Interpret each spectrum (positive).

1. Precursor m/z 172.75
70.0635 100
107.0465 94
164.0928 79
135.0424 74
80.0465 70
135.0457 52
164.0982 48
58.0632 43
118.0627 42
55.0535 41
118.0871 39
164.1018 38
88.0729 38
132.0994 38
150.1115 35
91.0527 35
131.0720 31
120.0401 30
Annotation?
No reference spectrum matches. No formula scored well. RT = 161 s

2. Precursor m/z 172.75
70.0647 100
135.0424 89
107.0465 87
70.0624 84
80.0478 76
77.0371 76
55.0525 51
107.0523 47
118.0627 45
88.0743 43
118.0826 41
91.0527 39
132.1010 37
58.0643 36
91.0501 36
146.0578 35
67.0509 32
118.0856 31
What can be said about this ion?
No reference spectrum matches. No formula scored well. RT = 163 s

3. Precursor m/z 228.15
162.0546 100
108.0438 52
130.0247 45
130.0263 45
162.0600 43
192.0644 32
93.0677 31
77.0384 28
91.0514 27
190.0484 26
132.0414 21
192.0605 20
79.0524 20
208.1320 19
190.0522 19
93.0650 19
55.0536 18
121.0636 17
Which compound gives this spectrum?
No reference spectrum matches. No formula scored well. Small ions: 77.0384 C6H5+. RT = 158 s

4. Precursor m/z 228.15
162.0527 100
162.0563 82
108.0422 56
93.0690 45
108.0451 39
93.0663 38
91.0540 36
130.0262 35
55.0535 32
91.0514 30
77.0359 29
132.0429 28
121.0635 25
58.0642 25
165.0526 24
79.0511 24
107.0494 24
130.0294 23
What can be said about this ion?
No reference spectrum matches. No formula scored well. Small ions: 91.0540 C7H7+. RT = 160 s

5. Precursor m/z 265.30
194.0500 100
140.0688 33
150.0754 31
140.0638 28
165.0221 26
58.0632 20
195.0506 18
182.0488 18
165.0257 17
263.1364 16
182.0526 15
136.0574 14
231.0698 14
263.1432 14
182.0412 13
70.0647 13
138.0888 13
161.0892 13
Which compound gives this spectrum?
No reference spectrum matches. No formula scored well. RT = 163 s

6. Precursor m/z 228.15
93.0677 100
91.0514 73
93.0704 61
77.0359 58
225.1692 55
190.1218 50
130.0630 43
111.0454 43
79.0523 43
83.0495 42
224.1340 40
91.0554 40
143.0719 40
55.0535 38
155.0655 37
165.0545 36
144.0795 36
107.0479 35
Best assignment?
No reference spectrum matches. No formula scored well. Small ions: 93.0704 C7H9+. RT = 164 s

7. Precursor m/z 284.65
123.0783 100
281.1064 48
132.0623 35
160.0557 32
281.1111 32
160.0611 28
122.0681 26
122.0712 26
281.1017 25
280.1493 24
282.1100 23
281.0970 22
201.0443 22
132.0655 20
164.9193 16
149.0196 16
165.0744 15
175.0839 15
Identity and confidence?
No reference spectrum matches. No formula scored well. RT = 163 s

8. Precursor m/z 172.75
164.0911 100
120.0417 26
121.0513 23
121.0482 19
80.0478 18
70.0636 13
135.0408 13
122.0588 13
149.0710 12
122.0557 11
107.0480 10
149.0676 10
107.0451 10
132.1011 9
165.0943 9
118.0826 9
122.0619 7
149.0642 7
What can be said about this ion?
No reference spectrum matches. No formula scored well. RT = 159 s

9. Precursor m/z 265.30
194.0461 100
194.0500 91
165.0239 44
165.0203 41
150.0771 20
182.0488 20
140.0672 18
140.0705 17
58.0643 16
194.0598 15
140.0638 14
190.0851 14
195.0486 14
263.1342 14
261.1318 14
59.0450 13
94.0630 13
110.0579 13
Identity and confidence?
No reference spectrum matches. No formula scored well. RT = 162 s

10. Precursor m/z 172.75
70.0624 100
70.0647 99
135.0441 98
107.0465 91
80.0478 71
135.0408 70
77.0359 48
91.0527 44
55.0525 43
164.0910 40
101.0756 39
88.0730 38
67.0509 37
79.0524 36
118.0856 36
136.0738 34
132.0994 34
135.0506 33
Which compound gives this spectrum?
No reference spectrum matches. No formula scored well. RT = 162 s

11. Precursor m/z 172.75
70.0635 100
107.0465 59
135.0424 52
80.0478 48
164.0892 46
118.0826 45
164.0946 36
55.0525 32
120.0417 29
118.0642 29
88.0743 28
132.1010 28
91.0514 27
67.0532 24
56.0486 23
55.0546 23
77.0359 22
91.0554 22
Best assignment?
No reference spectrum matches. No formula scored well. RT = 162 s

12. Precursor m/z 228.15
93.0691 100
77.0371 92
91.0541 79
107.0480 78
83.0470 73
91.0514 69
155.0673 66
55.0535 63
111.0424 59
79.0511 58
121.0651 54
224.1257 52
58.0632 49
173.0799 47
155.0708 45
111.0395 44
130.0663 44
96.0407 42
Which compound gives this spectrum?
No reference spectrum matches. No formula scored well. Small ions: 91.0541 C7H7+. RT = 163 s

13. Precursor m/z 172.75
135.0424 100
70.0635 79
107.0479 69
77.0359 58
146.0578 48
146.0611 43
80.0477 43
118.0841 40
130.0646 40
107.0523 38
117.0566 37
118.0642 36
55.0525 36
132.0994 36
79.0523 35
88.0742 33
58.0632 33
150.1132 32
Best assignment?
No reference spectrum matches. No formula scored well. RT = 164 s

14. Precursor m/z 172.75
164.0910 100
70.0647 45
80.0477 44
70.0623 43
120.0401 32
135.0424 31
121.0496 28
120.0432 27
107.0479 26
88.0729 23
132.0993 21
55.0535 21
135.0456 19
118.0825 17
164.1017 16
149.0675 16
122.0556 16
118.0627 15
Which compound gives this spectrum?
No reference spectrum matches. No formula scored well. RT = 160 s

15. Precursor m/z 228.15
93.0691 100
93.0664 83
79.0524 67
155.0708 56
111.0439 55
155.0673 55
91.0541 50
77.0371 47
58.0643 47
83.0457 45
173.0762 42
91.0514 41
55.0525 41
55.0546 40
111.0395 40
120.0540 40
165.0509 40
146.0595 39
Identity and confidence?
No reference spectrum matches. No formula scored well. Small ions: 91.0541 C7H7+, 55.0546 C4H7+. RT = 162 s

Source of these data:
Source given for the study: Water
Preparation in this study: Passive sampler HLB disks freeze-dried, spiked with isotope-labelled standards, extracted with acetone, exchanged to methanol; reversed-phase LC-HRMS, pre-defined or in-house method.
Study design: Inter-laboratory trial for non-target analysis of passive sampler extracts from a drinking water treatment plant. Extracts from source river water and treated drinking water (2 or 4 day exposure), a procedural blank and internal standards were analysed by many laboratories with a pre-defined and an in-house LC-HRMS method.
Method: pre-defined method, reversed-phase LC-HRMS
Material: river water passive sampler extract
Tags: Network
Accession: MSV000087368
